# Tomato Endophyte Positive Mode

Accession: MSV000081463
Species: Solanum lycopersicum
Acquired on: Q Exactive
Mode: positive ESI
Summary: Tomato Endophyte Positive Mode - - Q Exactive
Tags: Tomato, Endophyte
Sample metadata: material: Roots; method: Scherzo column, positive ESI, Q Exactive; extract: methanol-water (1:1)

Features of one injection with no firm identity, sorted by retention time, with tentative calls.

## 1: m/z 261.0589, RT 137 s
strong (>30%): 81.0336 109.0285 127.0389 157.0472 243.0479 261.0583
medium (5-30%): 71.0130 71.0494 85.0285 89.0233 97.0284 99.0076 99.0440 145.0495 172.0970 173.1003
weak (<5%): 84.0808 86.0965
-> Tentative composition C8H14NaO8+. This scan alone may not settle the call.
Fragment ions: 71.0130 C3H3O2+; 71.0494 C4H7O+; 81.0336 C5H5O+; 85.0285 C4H5O2+; 89.0233 C3H5O3+; 97.0284 C5H5O2+; 99.0076 C4H3O3+; 99.0440 C5H7O2+; 109.0285 C6H5O2+; 127.0389 C6H7O3+; 145.0495 C6H9O4+; 157.0472 C5H10NaO4+; 243.0479 C8H12NaO7+ (loss of H2O); 261.0583 C8H14NaO8+ (precursor)
Chance of each structure for C8H14O8 [M+Na]+: 22% 3-Deoxy-manno-oct-2-ulosonic acid, O=C(O)C1(O)CC(O)C(O)C(C(O)CO)O1; 4% O=C(O)C1(O)CC(O)C(C(O)C(O)CO)O1; 3% CC(O)C(O)C(O)C(O)C(O)C(=O)C(=O)O (in silico); 71% other

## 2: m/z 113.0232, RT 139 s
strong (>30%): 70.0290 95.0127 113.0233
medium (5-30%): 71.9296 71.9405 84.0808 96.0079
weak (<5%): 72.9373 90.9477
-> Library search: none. No formula scored well. Neutral losses: H2O to 95.0127. Fragments with one fitting formula: 95.0127 C5H3O2+.

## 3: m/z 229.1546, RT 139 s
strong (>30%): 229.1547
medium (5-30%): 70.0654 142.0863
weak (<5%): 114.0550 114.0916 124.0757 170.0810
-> [M]+ of C11H21N2O3; best candidate, uncertain: Tmap, CC(C(=O)N1CCCC1C(=O)[O-])[N+](C)(C)C. Class: Carboxylic acids and derivatives.
Fragment ions: 70.0654 C4H8N+; 114.0550 C5H8NO2+; 114.0916 C6H12NO+; 124.0757 C7H10NO+; 142.0863 C7H12NO2+ (loss of C4H9NO); 170.0810 C8H12NO3+ (loss of C3H9N); 229.1547 C11H21N2O3+ (precursor)
Chance of each structure for C11H20N2O3 [M]+: 69% Tmap, CC(C(=O)N1CCCC1C(=O)[O-])[N+](C)(C)C; 31% other

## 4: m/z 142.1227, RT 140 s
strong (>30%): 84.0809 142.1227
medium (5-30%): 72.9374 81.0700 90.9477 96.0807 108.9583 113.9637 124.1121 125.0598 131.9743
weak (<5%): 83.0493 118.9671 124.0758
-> Ion C8H16NO+, likely [M+H]+ of C8H15NO; structure open.
Fragment ions: 81.0700 C6H9+ (loss of C2H7NO); 84.0809 C5H10N+ (loss of C3H6O); 96.0807 C6H10N+ (loss of C2H6O); 124.1121 C8H14N+ (loss of H2O); 142.1227 C8H16NO+ (precursor)
Chance of each structure for C8H15NO [M+H]+: 25% Hygrine, CC(=O)CC1CCCN1C; 10% Pelletierine, CC(=O)CC1CCCCN1; 65% other

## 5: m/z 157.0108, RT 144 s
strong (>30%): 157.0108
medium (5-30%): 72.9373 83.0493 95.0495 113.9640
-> Reads as inorganic or metal-containing ion.

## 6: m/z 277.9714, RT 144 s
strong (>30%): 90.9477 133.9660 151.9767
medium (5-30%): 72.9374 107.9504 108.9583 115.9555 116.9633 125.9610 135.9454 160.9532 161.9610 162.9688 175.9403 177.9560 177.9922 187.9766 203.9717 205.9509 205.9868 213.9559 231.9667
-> Reads as inorganic or metal-containing ion.

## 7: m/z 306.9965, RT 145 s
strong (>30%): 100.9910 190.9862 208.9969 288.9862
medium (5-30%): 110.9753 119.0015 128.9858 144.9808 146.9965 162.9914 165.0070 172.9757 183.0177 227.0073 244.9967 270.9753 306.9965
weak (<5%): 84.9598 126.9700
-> Likely calcium adduct ion: CaC8H11O10+.

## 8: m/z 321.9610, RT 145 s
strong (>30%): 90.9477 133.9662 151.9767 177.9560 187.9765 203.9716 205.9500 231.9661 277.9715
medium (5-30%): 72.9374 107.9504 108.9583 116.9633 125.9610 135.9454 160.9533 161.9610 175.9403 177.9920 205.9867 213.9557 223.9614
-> Reads as inorganic or metal-containing ion.
